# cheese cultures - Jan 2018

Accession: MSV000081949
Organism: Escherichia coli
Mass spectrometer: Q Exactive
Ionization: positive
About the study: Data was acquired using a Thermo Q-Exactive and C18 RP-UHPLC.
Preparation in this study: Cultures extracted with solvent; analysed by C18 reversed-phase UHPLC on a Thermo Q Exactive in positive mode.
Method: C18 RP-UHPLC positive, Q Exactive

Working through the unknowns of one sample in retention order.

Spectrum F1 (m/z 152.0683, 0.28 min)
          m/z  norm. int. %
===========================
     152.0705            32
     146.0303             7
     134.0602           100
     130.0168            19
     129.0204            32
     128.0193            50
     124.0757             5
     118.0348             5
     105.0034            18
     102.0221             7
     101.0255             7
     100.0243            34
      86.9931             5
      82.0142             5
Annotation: Best ion formula, uncertain: C8H10NO2+. Much of the strong signal is not assigned to this ion.

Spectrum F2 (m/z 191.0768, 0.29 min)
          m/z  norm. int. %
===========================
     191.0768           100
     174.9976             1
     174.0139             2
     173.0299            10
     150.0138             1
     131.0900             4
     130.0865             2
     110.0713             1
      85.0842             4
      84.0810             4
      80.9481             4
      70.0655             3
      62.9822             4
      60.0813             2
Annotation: Formula: undetermined. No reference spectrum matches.

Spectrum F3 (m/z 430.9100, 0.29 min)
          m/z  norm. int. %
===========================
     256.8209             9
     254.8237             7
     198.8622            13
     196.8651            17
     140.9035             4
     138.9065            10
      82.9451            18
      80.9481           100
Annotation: Reads as inorganic or metal-containing ion. Estimated probability 0.80.

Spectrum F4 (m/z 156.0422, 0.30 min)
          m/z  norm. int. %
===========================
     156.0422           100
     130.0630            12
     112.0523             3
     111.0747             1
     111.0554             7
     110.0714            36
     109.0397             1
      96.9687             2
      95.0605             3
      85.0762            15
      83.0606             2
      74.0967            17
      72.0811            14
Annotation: By mass alone: 72.0811 C4H10N+. Formula: undetermined. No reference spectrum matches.

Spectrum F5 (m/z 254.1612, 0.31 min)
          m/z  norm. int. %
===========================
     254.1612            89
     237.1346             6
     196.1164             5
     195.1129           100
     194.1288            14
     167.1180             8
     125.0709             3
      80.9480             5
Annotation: [M+H]+ of C11H19N5O2; a weak lead is Verpacamide A, NC(N)=NCCCC1NC(=O)C2CCCN2C1=O or something close to it. Estimated probability 0.60.
Fragment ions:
  m/z 167.1180 C9H15N2O+
  m/z 194.1288 C10H16N3O+
  m/z 195.1129 C10H15N2O2+
  m/z 237.1346 C11H17N4O2+
  m/z 254.1612 C11H20N5O2+ (precursor)
Possible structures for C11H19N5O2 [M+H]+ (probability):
  Verpacamide A, NC(N)=NCCCC1NC(=O)C2CCCN2C1=O: 0.60
  none of these: 0.40

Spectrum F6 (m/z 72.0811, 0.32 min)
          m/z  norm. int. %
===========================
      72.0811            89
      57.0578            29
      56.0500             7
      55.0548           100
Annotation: Ion formula C4H10N+; adduct and structure open. Estimated probability 1.00.
Fragment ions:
  m/z 55.0548 C4H7+
  m/z 56.0500 C3H6N+
  m/z 72.0811 C4H10N+ (precursor)

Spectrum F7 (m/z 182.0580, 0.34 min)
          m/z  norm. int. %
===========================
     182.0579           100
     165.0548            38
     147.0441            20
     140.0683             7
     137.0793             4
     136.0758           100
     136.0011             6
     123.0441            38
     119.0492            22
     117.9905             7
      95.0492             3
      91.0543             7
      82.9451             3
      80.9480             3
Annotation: By mass alone: 123.0441 C7H7O2+, 91.0543 C7H7+. Formula: undetermined. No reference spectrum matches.

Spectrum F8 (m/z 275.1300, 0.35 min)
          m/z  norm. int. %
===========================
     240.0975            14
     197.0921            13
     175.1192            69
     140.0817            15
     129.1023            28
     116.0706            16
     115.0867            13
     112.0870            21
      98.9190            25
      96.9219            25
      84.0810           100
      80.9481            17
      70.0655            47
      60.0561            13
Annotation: By mass alone: 140.0817 C6H10N3O+, 112.0870 C5H10N3+, 84.0810 C5H10N+, 70.0655 C4H8N+. Commonly read as 84.0810 (lysine or pipecolate immonium), 70.0655 (proline immonium), though other structures fit. Formula: undetermined. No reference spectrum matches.

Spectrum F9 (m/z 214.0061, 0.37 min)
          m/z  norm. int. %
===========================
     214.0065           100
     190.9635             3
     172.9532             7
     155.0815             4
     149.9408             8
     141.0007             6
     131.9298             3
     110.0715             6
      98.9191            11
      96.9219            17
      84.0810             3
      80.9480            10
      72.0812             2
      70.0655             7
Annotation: Formula: undetermined. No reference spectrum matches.

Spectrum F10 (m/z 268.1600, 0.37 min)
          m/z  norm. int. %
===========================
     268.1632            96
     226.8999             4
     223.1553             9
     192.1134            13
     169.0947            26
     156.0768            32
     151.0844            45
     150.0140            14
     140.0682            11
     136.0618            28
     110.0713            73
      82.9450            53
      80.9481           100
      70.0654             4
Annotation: By mass alone: 136.0618 C5H6N5+, 110.0713 C5H8N3+. Commonly read as 136.0618 (protonated adenine), 110.0713 (histidine immonium), though other structures fit. Formula: undetermined. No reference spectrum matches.

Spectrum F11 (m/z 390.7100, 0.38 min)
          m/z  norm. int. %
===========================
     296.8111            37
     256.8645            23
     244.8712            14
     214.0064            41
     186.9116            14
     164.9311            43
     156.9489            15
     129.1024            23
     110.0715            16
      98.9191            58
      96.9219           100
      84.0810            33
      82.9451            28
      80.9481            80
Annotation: Reads as inorganic or metal-containing ion. Estimated probability 0.65.

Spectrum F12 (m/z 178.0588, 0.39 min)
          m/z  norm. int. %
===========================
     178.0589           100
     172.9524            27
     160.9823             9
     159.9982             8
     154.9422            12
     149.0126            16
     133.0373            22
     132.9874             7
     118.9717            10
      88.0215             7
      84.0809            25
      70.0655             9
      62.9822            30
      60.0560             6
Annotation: Ion formula C6H9N3NaO2+; adduct and structure open. This scan alone may not settle the call.

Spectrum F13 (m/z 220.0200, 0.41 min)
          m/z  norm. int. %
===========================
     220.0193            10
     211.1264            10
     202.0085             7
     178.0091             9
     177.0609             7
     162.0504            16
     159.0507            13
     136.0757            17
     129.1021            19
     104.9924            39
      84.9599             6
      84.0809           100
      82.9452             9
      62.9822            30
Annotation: Formula: undetermined. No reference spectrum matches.

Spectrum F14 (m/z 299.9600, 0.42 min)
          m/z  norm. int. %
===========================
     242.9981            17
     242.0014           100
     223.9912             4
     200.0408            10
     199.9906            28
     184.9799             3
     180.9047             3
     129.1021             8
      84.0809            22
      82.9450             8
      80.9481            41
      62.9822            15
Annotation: By mass alone: 84.0809 C5H10N+. Commonly read as 84.0809 (lysine or pipecolate immonium), though other structures fit. Formula: undetermined. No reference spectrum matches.

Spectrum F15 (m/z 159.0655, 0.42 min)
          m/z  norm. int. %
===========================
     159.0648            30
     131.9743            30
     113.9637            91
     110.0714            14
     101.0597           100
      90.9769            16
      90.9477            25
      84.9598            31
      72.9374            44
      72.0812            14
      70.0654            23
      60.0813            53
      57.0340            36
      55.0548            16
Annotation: By mass alone: 110.0714 C5H8N3+, 101.0597 C5H9O2+, 57.0340 C3H5O+, 55.0548 C4H7+. Formula: undetermined. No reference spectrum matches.

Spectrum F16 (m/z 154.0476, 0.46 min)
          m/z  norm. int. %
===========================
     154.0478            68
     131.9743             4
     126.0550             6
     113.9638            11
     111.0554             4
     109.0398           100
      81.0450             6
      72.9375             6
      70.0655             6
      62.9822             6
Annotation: Best ion formula, uncertain: C5H9NNaO3+. Another ion of the same compound would help confirm this. Much of the strong signal is not assigned to this ion.

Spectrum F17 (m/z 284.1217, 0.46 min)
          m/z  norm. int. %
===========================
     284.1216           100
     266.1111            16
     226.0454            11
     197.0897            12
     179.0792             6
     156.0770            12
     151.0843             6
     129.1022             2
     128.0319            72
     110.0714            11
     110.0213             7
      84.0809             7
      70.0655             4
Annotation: Neutral losses: H2O to 266.1111. By mass alone: 156.0770 C6H10N3O2+, 110.0714 C5H8N3+, 84.0809 C5H10N+, 70.0655 C4H8N+. Commonly read as 110.0714 (histidine immonium), though other structures fit. Ranked ion formulas (unconfirmed): C10H19N3NaO5+ 0.27. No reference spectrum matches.

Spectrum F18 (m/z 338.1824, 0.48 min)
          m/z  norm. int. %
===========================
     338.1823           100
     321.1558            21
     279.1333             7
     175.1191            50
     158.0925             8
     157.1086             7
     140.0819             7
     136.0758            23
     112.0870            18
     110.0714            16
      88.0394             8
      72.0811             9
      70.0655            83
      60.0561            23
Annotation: [M+H]+ of C15H23N5O4; a weak lead is Arginyltyrosine, N=C(N)NCCCC(N)C(=O)NC(Cc1ccc(O)cc1)C(=O)O or something close to it. Estimated probability 0.51.
Fragment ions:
  m/z 70.0655 C4H8N+
  m/z 72.0811 C4H10N+
  m/z 88.0394 C3H6NO2+
  m/z 110.0714 C5H8N3+
  m/z 112.0870 C5H10N3+
  m/z 136.0758 C8H10NO+
  m/z 140.0819 C6H10N3O+
  m/z 157.1086 C6H13N4O+
  m/z 158.0925 C6H12N3O2+
  m/z 175.1191 C6H15N4O2+
  m/z 279.1333 C14H19N2O4+
  m/z 321.1558 C15H21N4O4+
  m/z 338.1823 C15H24N5O4+ (precursor)
Possible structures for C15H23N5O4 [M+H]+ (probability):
  Arginyltyrosine, N=C(N)NCCCC(N)C(=O)NC(Cc1ccc(O)cc1)C(=O)O: 0.25
  Kyotorphin, N=C(N)NCCCC(NC(=O)C(N)Cc1ccc(O)cc1)C(=O)O: 0.10
  none of these: 0.65

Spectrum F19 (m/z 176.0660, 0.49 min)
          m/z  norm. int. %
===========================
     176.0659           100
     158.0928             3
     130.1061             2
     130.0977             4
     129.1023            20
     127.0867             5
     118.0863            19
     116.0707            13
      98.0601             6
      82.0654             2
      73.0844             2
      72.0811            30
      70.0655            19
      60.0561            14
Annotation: By mass alone: 98.0601 C5H8NO+. Formula: undetermined. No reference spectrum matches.

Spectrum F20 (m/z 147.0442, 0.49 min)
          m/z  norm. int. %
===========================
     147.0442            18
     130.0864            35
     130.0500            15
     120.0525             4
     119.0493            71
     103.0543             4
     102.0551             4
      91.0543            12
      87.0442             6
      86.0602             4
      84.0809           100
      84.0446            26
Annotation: Neutral losses: CO to 119.0493. By mass alone: 91.0543 C7H7+, 84.0809 C5H10N+, 84.0446 C4H6NO+. Commonly read as 84.0809 (lysine or pipecolate immonium), 84.0446 (glutamate or glutamine fragment), though other structures fit. Formula: undetermined. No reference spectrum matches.

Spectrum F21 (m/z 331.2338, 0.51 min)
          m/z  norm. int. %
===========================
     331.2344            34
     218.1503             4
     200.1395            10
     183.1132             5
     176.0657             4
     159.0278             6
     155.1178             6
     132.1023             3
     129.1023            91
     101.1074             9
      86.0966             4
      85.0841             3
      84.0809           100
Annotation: [M+H]+ of C15H30N4O4; a weak lead is Lys-Ala-Leu, CC(C)CC(NC(=O)C(C)NC(=O)C(N)CCCCN)C(=O)O or something close to it. Estimated probability 0.52.
Fragment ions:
  m/z 84.0809 C5H10N+
  m/z 86.0966 C5H12N+
  m/z 101.1074 C5H13N2+
  m/z 129.1023 C6H13N2O+
  m/z 155.1178 C8H15N2O+
  m/z 183.1132 C9H15N2O2+
  m/z 200.1395 C9H18N3O2+
  m/z 331.2344 C15H31N4O4+ (precursor)
Possible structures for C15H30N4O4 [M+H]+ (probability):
  Lys-Ala-Ile, CCC(C)C(NC(=O)C(C)NC(=O)C(N)CCCCN)C(=O)O: 0.30
  Lys-Ala-Leu, CC(C)CC(NC(=O)C(C)NC(=O)C(N)CCCCN)C(=O)O: 0.12
  Lys-Ile-Ala, CCC(C)C(NC(=O)C(N)CCCCN)C(=O)NC(C)C(=O)O: 0.05
  none of these: 0.53

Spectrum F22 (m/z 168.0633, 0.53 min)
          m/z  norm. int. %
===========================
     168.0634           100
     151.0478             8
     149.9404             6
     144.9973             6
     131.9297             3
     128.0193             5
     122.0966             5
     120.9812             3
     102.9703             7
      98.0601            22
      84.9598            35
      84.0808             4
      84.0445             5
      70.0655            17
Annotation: Ion formula C6H11NNaO3+; adduct and structure open. Another ion of the same compound would help confirm this.

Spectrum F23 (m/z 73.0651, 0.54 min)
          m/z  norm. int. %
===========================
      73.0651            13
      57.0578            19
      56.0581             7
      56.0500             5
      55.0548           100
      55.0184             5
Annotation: Likely formula C4H8O ([M+H]+, ion C4H9O+). Estimated probability 0.93.
Fragment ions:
  m/z 55.0548 C4H7+
  m/z 73.0651 C4H9O+ (precursor)
Possible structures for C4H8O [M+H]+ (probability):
  Tetrahydrofuran, C1CCOC1: 0.30
  Butanone, CCC(C)=O: 0.08
  2-methylpropanal, CC(C)C=O: 0.06
  Cyclobutanol, OC1CCC1: 0.03
  none of these: 0.53

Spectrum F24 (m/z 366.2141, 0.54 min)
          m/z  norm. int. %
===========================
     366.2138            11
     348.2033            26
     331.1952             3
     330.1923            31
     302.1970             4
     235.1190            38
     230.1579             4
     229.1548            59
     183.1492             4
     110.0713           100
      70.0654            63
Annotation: [M+H]+ of C17H27N5O4; a weak lead is CCC(C)C(NC(=O)C1CCCN1C(=O)C(N)Cc1cnc[nH]1)C(=O)O or something close to it. Estimated probability 0.51.
Fragment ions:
  m/z 70.0654 C4H8N+
  m/z 110.0713 C5H8N3+
  m/z 229.1548 C11H21N2O3+
  m/z 235.1190 C11H15N4O2+
  m/z 330.1923 C17H24N5O2+
  m/z 348.2033 C17H26N5O3+
  m/z 366.2138 C17H28N5O4+ (precursor)
Possible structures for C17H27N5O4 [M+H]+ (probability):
  CC(C)CC(NC(=O)C1CCCN1C(=O)C(N)Cc1cnc[nH]1)C(=O)O: 0.29
  CCC(C)C(NC(=O)C1CCCN1C(=O)C(N)Cc1cnc[nH]1)C(=O)O: 0.21
  none of these: 0.50

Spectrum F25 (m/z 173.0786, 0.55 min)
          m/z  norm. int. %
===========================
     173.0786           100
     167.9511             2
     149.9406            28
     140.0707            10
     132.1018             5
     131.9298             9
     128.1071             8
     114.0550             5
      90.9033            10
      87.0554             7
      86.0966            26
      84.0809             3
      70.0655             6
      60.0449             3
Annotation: By mass alone: 114.0550 C5H8NO2+, 70.0655 C4H8N+. Commonly read as 70.0655 (proline immonium), though other structures fit. Formula: undetermined. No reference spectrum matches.

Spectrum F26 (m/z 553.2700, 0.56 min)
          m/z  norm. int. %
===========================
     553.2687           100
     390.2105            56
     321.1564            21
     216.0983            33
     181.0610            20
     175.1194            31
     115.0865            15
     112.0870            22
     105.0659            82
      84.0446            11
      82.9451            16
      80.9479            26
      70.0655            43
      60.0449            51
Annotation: By mass alone: 115.0865 C5H11N2O+, 112.0870 C5H10N3+, 105.0659 C3H9N2O2+, 84.0446 C4H6NO+, 70.0655 C4H8N+, 60.0449 C2H6NO+. Commonly read as 70.0655 (proline immonium), though other structures fit. Formula: undetermined. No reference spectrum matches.

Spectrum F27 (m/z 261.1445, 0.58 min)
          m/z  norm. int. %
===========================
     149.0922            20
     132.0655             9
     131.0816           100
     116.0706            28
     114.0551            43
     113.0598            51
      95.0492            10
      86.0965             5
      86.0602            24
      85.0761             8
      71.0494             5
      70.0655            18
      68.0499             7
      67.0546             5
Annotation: [M+H]+ of C11H20N2O5, probably CC(=CC(=O)N(O)CCCC(N)C(=O)O)CCO. Estimated probability 0.78.
Fragment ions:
  m/z 67.0546 C5H7+
  m/z 68.0499 C4H6N+
  m/z 70.0655 C4H8N+
  m/z 71.0494 C4H7O+
  m/z 85.0761 C4H9N2+
  m/z 86.0602 C4H8NO+
  m/z 86.0965 C5H12N+
  m/z 95.0492 C6H7O+
  m/z 113.0598 C6H9O2+ from *C(=O)C=C(C)CCO
  m/z 114.0551 C5H8NO2+
  m/z 116.0706 C5H10NO2+ from *CCCC(N)C(=O)O
  m/z 131.0816 C5H11N2O2+
  m/z 132.0655 C5H10NO3+
  m/z 149.0922 C5H13N2O3+ from *N(O)CCCC(N)C(=O)O
Possible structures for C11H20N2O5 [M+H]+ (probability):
  CC(=CC(=O)N(O)CCCC(N)C(=O)O)CCO: 0.78
  none of these: 0.22

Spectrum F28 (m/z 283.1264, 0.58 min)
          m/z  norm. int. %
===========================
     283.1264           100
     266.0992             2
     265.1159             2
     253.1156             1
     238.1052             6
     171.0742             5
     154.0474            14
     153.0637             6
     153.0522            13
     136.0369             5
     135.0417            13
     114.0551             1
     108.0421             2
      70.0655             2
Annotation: [M+Na]+ of C11H20N2O5, probably CC(=CC(=O)N(O)CCCC(N)C(=O)O)CCO. Class: Carboxylic acids and derivatives. Estimated probability 0.71.
Fragment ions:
  m/z 70.0655 C4H8N+
  m/z 108.0421 C4H7NNaO+
  m/z 114.0551 C5H8NO2+
  m/z 135.0417 C6H8NaO2+
  m/z 136.0369 C5H7NNaO2+
  m/z 153.0522 C6H10NaO3+
  m/z 153.0637 C5H10N2NaO2+
  m/z 154.0474 C5H9NNaO3+
  m/z 171.0742 C5H12N2NaO3+
  m/z 238.1052 C10H17NNaO4+
  m/z 253.1156 C10H18N2NaO4+
  m/z 265.1159 C11H18N2NaO4+
  m/z 266.0992 C11H17NNaO5+
  m/z 283.1264 C11H20N2NaO5+ (precursor)
Possible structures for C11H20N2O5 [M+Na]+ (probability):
  CC(=CC(=O)N(O)CCCC(N)C(=O)O)CCO: 0.71
  none of these: 0.29

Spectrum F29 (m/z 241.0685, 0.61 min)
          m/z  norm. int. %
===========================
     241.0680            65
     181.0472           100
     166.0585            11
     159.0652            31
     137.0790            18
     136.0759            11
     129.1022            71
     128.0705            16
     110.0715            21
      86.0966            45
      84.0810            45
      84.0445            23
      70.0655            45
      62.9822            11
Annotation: Neutral losses: C2H4O2 to 181.0472. By mass alone: 136.0759 C8H10NO+, 110.0715 C5H8N3+, 84.0445 C4H6NO+, 70.0655 C4H8N+. Commonly read as 110.0715 (histidine immonium), 84.0445 (glutamate or glutamine fragment), 70.0655 (proline immonium), though other structures fit. Formula: undetermined. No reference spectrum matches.
